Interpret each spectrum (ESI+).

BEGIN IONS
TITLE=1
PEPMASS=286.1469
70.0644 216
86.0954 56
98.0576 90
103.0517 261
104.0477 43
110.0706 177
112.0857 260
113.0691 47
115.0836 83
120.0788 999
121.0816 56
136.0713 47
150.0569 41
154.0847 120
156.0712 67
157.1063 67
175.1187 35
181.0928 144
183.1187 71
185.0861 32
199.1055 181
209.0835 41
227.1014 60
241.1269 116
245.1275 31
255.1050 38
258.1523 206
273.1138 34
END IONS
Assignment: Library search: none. No formula scored well. Losses from the precursor: CO to 258.1523. Low-mass fragments fit 86.0954 C5H12N+, 70.0644 C4H8N+. Often a marker: 70.0644 (proline immonium); isomers are possible. Elutes at 1.6 min.

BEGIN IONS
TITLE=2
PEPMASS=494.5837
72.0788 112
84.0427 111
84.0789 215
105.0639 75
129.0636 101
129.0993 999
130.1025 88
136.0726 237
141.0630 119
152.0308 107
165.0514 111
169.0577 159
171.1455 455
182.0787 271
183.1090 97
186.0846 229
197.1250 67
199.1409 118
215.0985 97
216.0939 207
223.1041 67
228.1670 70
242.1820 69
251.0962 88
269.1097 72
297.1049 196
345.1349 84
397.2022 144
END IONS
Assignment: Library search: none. No formula scored well. Low-mass fragments fit 105.0639 C3H9N2O2+, 84.0789 C5H10N+. Often a marker: 84.0789 (lysine or pipecolate immonium); isomers are possible. Elutes at 2.4 min.

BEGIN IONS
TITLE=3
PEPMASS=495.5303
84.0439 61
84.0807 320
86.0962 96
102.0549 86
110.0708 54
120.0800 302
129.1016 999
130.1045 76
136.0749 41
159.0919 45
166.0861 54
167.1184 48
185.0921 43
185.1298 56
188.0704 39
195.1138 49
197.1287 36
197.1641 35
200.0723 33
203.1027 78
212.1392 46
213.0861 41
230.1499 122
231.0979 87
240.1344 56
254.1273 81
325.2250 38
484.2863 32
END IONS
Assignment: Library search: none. No formula scored well. Low-mass fragments fit 102.0549 C4H8NO2+, 86.0962 C5H12N+, 84.0807 C5H10N+, 84.0439 C4H6NO+. Often a marker: 84.0807 (lysine or pipecolate immonium); isomers are possible. Elutes at 2.7 min.

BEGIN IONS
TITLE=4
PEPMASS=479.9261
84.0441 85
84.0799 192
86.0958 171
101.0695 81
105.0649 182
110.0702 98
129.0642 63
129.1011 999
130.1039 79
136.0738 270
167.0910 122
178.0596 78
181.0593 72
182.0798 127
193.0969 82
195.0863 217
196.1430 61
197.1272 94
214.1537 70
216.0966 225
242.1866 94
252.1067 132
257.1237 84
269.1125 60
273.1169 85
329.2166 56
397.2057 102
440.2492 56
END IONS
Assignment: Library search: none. No formula scored well. Low-mass fragments fit 129.0642 C5H9N2O2+, 101.0695 C4H9N2O+, 86.0958 C5H12N+, 84.0799 C5H10N+, 84.0441 C4H6NO+. Often a marker: 86.0958 (leucine or isoleucine immonium), 84.0799 (lysine or pipecolate immonium); isomers are possible. Elutes at 2.6 min.

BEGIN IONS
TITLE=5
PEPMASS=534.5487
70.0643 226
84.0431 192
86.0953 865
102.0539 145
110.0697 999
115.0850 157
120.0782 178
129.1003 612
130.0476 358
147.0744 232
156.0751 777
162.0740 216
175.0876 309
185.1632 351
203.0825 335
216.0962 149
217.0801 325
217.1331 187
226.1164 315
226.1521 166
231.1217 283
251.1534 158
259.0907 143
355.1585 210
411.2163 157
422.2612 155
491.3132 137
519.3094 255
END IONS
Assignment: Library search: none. No formula scored well. Low-mass fragments fit 147.0744 C5H11N2O3+, 115.0850 C5H11N2O+, 110.0697 C5H8N3+, 102.0539 C4H8NO2+, 86.0953 C5H12N+, 84.0431 C4H6NO+, 70.0643 C4H8N+. Often a marker: 110.0697 (histidine immonium), 86.0953 (leucine or isoleucine immonium), 84.0431 (glutamate or glutamine fragment); isomers are possible. Elutes at 3.0 min.

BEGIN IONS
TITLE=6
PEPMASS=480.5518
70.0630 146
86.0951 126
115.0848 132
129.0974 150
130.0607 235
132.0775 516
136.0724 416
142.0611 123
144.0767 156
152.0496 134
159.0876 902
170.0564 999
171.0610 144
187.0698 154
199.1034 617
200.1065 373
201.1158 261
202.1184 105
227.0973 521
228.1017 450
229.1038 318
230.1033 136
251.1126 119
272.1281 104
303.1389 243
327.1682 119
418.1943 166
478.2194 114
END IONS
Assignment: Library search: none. No formula scored well. Low-mass fragments fit 115.0848 C5H11N2O+, 86.0951 C5H12N+. Elutes at 2.3 min.

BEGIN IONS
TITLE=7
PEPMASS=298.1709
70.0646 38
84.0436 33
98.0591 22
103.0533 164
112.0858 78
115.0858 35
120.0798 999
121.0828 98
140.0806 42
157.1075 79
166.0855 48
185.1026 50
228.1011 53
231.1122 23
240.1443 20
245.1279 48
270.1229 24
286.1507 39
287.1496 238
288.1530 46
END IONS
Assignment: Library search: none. No formula scored well. Elutes at 2.6 min.

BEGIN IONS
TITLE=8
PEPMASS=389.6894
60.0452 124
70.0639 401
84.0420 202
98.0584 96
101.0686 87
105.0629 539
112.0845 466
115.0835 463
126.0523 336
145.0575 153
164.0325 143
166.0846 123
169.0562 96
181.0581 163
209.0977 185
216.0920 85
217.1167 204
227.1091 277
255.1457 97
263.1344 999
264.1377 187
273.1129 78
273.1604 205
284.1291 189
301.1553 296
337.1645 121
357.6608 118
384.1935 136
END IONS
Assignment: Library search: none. No formula scored well. Losses from the precursor: CH4O to 357.6608. Low-mass fragments fit 70.0639 C4H8N+. Often a marker: 70.0639 (proline immonium); isomers are possible. Elutes at 2.0 min.

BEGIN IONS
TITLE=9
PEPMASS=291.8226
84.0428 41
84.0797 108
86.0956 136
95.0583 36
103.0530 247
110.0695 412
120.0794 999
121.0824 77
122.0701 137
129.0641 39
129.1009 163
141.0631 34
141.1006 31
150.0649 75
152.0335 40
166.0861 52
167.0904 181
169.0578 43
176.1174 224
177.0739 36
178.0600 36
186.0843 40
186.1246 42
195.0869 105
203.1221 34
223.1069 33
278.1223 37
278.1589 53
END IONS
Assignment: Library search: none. No formula scored well. Low-mass fragments fit 86.0956 C5H12N+, 84.0797 C5H10N+. Elutes at 2.6 min.

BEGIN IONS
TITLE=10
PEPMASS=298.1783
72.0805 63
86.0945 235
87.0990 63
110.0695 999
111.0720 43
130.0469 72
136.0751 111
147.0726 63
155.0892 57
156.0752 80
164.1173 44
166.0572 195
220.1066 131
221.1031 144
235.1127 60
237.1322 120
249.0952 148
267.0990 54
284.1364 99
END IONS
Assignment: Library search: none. No formula scored well. Low-mass fragments fit 136.0751 C8H10NO+, 86.0945 C5H12N+, 72.0805 C4H10N+. Often a marker: 86.0945 (leucine or isoleucine immonium); isomers are possible. Elutes at 1.3 min.

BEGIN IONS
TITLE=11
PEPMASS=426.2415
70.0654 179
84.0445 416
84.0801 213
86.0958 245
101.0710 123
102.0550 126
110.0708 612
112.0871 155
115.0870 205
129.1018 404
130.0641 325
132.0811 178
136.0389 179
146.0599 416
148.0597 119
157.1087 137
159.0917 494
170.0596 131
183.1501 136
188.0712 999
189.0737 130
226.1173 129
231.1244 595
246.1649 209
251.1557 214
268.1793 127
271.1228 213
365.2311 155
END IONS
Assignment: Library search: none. No formula scored well. Low-mass fragments fit 130.0641 C9H8N+, 102.0550 C4H8NO2+, 101.0710 C4H9N2O+, 86.0958 C5H12N+, 84.0801 C5H10N+, 84.0445 C4H6NO+, 70.0654 C4H8N+. Often a marker: 130.0641 (indole methylene), 86.0958 (leucine or isoleucine immonium), 84.0801 (lysine or pipecolate immonium); isomers are possible. Elutes at 2.7 min.

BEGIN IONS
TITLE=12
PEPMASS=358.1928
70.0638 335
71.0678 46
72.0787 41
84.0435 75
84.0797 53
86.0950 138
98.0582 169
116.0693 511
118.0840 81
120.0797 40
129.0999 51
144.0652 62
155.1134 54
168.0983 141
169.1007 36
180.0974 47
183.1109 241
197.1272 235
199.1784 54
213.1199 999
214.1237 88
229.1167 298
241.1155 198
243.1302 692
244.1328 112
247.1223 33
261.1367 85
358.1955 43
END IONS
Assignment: Ion formula probably C16H28N3O6+. This scan alone may not settle the call. Elutes at 1.5 min.
Peak formulas, by exact mass: 70.0638 C4H8N+ | 84.0435 C4H6NO+ | 84.0797 C5H10N+ | 86.0950 C5H12N+ | 98.0582 C5H8NO+ | 116.0693 C5H10NO2+ | 144.0652 C6H10NO3+ | 183.1109 C9H15N2O2+ | 197.1272 C10H17N2O2+ | 199.1784 C11H23N2O+ | 229.1167 C10H17N2O4+ | 241.1155 C11H17N2O4+ | 243.1302 C11H19N2O4+ | 358.1955 precursor

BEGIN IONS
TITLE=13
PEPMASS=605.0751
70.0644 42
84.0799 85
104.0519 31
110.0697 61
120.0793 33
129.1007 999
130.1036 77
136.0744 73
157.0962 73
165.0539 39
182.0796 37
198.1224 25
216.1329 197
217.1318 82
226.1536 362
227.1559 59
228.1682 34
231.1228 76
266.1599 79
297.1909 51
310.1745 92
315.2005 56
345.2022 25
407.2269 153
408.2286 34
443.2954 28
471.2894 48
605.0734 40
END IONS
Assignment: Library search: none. No formula scored well. Low-mass fragments fit 110.0697 C5H8N3+, 84.0799 C5H10N+. Elutes at 2.9 min.

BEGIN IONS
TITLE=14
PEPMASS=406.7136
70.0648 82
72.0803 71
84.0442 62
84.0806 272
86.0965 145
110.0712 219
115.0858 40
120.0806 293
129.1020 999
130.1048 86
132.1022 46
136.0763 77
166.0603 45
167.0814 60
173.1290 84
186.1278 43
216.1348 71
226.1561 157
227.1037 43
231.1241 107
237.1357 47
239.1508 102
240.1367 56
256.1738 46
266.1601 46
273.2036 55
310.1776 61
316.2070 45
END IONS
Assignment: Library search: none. No formula scored well. Low-mass fragments fit 86.0965 C5H12N+, 84.0806 C5H10N+, 84.0442 C4H6NO+, 72.0803 C4H10N+, 70.0648 C4H8N+. Often a marker: 84.0806 (lysine or pipecolate immonium); isomers are possible. Elutes at 2.7 min.

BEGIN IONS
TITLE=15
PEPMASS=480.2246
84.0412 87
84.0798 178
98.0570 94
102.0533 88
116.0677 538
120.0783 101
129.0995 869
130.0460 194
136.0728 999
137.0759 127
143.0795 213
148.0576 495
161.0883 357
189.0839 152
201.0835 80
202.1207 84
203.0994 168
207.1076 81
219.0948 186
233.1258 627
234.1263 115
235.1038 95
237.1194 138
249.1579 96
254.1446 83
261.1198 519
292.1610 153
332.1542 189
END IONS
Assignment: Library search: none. No formula scored well. Low-mass fragments fit 102.0533 C4H8NO2+, 84.0798 C5H10N+. Often a marker: 84.0798 (lysine or pipecolate immonium); isomers are possible. Elutes at 2.4 min.

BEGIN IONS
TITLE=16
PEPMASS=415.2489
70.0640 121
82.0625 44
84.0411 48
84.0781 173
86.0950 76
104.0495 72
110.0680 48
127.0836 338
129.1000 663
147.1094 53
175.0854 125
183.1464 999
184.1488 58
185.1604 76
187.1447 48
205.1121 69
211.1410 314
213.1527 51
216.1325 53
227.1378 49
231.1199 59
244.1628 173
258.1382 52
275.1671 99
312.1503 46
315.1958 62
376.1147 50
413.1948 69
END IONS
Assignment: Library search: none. No formula scored well. Low-mass fragments fit 104.0495 C7H6N+, 86.0950 C5H12N+, 70.0640 C4H8N+. Elutes at 1.8 min.

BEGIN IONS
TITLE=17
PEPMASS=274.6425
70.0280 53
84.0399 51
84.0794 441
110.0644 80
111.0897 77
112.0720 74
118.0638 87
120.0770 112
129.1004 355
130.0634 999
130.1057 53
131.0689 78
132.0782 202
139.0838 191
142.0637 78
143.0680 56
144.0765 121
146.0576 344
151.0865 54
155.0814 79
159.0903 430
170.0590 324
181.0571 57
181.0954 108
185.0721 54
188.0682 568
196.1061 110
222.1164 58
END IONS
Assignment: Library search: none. No formula scored well. Low-mass fragments fit 70.0280 C3H4NO+. Elutes at 1.1 min.

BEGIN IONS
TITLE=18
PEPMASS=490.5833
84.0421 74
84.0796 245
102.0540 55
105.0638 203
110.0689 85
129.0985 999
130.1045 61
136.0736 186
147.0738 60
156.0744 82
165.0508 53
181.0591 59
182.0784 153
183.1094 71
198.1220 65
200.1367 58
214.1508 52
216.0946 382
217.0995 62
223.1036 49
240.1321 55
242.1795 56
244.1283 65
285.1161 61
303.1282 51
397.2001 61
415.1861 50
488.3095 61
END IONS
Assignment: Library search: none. No formula scored well. Low-mass fragments fit 105.0638 C3H9N2O2+, 102.0540 C4H8NO2+, 84.0796 C5H10N+. Often a marker: 84.0796 (lysine or pipecolate immonium); isomers are possible. Elutes at 2.3 min.

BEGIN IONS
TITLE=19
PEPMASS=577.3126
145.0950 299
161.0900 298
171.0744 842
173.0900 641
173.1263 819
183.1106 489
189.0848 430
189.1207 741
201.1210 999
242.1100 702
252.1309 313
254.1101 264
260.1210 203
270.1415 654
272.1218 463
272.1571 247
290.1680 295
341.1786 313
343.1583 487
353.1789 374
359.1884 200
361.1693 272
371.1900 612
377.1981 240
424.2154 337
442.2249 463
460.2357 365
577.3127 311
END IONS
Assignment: Likely CC(NC(=O)C(NC(=O)C(CO)NC(=O)C(NC(=O)C(N)C(C)C)C(C)O)C(C)O)C(=O)NC(C(=O)O)C(C)C or a close isomer (C24H44N6O10, [M+H]+). Likely class: Carboxylic acids and derivatives. Elutes at 1.3 min.
Peak formulas, by exact mass: 145.0950 C6H13N2O2+ | 161.0900 C6H13N2O3+ | 171.0744 C7H11N2O3+ | 173.0900 C7H13N2O3+ | 173.1263 C8H17N2O2+ | 183.1106 C9H15N2O2+ | 189.0848 C7H13N2O4+ | 189.1207 C8H17N2O3+ | 201.1210 C9H17N2O3+ | 260.1210 C10H18N3O5+ | 270.1415 C12H20N3O4+ | 272.1218 C11H18N3O5+ | 272.1571 C12H22N3O4+ | 290.1680 C12H24N3O5+ | 361.1693 C14H25N4O7+ | 424.2154 C18H34NO10+ | 442.2249 C19H32N5O7+ | 460.2357 C19H34N5O8+ | 577.3127 precursor
Possible structures for C24H44N6O10 [M+H]+ (probability): CC(NC(=O)C(NC(=O)C(CO)NC(=O)C(NC(=O)C(N)C(C)C)C(C)O)C(C)O)C(=O)NC(C(=O)O)C(C)C (0.71) | something else (0.29)

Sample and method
Source: Mus musculus
Mass spectrometer: impact
Study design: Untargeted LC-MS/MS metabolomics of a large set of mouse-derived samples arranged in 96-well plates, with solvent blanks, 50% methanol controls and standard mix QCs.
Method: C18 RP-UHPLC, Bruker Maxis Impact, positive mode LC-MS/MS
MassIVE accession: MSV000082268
